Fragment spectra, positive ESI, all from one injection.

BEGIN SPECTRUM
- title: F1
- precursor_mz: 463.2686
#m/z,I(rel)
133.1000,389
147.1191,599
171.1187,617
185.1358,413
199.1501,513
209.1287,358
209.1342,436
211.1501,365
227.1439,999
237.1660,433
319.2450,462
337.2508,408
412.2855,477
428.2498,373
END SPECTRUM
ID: Tentative composition C26H39O7+. Eluted at 6.5 min. Energy setting: 15.

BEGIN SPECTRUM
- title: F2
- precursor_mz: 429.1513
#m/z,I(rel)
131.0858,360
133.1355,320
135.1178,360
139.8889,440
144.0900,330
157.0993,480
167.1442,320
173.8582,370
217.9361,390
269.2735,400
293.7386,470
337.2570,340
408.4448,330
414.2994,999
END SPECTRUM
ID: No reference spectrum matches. No confident formula. Low-mass fragments fit 167.1442 C11H19O+, 135.1178 C10H15+, 131.0858 C10H11+. Eluted at 7.5 min. Energy setting: 15.

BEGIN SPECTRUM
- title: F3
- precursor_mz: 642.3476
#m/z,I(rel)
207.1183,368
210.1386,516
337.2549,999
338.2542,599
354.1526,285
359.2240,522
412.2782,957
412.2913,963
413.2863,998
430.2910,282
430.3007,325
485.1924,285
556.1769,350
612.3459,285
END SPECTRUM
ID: Tentative composition C32H52NO12+. Eluted at 5.9 min. Energy setting: 15.
Peaks:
  413.2863: C30H37O+
  412.2913: C19H42NO8+
  359.2240: C22H31O4+
  338.2542: C16H36NO6+
  337.2549: C24H33O+
  207.1183: C16H15+
Possible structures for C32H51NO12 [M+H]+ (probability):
  CC(CCC(=O)NCC(=O)O)C1CCC2C3C(O)CC4CC(OC5OC(C(=O)O)C(O)C(O)C5O)CCC4(C)C3CC(O)C12C 0.15
  CC(CCC(=O)NCC(=O)O)C1CCC2C3CCC4CC(OC5OC(C(=O)O)C(O)C(O)C5O)CC(O)C4(C)C3CC(O)C12C 0.10
  something else 0.75

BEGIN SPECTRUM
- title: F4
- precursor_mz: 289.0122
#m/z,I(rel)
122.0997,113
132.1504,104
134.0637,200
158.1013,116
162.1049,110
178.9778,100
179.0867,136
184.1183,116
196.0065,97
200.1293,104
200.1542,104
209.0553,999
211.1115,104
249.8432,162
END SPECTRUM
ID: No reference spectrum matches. No confident formula. Precursor loses SO3 to 209.0553. Eluted at 5.7 min. Energy setting: 15.

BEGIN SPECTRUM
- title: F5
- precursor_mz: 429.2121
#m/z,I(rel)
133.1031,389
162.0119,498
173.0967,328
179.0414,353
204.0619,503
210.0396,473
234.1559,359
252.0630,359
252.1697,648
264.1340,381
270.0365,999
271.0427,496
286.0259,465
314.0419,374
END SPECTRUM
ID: The ion is C21H33O9+. This scan alone may not settle the call. Some main peaks are unassigned, so the spectrum may be mixed. Eluted at 2.9 min. Energy setting: 15.

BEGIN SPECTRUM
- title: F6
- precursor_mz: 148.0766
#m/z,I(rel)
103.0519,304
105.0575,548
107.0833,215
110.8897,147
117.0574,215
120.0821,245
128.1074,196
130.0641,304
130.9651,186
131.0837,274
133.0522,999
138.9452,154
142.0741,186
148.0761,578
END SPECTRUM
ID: Tentative composition C9H10NO+. Eluted at 4.8 min. Energy setting: 15.
Peaks:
  148.0761: C9H10NO+ (precursor)
  130.0641: C9H8N+ loss of H2O
  120.0821: C8H10N+ loss of CO

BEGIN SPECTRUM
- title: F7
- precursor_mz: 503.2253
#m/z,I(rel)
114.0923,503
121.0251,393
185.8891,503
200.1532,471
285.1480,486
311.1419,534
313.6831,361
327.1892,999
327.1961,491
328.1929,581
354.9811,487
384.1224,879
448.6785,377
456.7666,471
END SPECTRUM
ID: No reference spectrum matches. No confident formula. Precursor loses C6H8O6 to 327.1961. Low-mass fragments fit 114.0923 C6H12NO+. Eluted at 8.0 min. Energy setting: 15.

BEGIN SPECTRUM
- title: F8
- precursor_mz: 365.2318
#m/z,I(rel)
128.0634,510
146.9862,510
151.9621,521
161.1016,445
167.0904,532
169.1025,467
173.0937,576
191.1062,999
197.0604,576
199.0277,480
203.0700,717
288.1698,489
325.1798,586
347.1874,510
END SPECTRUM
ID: Tentative composition C21H33O5+. This scan alone may not settle the call. Some main peaks are unassigned, so the spectrum may be mixed. The spectrum may be mixed. Eluted at 6.4 min. Energy setting: 15.

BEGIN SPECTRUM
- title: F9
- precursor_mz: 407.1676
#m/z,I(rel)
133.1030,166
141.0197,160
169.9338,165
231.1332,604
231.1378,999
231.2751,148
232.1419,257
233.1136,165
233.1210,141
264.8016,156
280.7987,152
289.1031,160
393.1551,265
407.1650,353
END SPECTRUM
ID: Tentative composition C19H28NaO8+. This spectrum alone may not be enough to confirm it. Eluted at 5.1 min. Energy setting: 15.
Peaks:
  407.1650: C19H28NaO8+ (precursor)
  393.1551: C18H26NaO8+ loss of CH2
  289.1031: C14H18NaO5+ loss of C5H10O3
  233.1136: C12H18NaO3+ loss of C7H10O5
  231.1378: C15H19O2+ loss of C4H9NaO6
  141.0197: C6H5O4+

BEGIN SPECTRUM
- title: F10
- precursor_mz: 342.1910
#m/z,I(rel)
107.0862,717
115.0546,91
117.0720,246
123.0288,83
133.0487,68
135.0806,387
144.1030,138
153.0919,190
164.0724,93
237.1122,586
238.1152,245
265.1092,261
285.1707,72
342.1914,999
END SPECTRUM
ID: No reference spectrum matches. No confident formula. Low-mass fragments fit 144.1030 C7H14NO2+, 115.0546 C9H7+, 107.0862 C8H11+. Eluted at 2.2 min. Energy setting: 15.

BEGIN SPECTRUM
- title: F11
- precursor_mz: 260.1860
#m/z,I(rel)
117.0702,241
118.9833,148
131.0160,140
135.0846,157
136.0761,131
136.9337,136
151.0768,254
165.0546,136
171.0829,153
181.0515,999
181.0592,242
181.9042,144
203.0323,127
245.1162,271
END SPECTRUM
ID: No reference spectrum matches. No confident formula. Eluted at 3.1 min. Energy setting: 15.

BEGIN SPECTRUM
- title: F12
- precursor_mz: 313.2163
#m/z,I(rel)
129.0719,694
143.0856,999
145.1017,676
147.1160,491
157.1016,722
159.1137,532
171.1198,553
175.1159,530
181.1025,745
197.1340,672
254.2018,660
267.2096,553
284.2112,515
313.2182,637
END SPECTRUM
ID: The ion is C21H29O2+. Some main peaks are unassigned, so the spectrum may be mixed. Eluted at 5.9 min. Energy setting: 15.

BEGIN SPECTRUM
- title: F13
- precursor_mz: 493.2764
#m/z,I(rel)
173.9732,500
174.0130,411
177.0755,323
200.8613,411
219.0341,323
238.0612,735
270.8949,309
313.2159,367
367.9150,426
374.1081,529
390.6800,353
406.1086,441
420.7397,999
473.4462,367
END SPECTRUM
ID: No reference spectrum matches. No confident formula. Precursor loses C6H12O6 to 313.2159. The spectrum may be mixed. Eluted at 9.0 min. Energy setting: 15.

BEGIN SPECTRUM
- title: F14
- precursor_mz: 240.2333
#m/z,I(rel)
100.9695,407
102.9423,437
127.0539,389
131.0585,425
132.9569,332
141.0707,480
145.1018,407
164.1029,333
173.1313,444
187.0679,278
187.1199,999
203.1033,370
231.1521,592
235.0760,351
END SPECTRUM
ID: The ion is C15H30NO+. This scan alone may not settle the call. Some main peaks are unassigned, so the spectrum may be mixed. Eluted at 7.5 min. Energy setting: 15.

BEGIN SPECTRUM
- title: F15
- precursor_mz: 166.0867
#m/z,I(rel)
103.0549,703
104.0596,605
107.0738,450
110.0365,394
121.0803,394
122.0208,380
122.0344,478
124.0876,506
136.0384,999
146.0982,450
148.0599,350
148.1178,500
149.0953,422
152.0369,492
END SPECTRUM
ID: Tentative composition C9H12NO2+. Some main peaks are unassigned, so the spectrum may be mixed. Eluted at 1.8 min. Energy setting: 15.

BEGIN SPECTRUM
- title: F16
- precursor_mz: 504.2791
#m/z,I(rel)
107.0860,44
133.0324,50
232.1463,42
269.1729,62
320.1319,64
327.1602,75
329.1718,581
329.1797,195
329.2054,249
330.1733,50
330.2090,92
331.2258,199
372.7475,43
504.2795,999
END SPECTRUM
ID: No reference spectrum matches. No confident formula. Low-mass fragments fit 107.0860 C8H11+. Eluted at 6.7 min. Energy setting: 15.

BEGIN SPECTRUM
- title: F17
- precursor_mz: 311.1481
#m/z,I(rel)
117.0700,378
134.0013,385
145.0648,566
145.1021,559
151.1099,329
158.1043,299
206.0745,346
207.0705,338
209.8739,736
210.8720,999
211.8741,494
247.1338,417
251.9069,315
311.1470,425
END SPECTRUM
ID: Tentative composition C16H23O6+. This scan alone may not settle the call. Some main peaks are unassigned, so the spectrum may be mixed. Eluted at 3.3 min. Energy setting: 15.

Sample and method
Acquired on: Waters SYNAPT G2-S
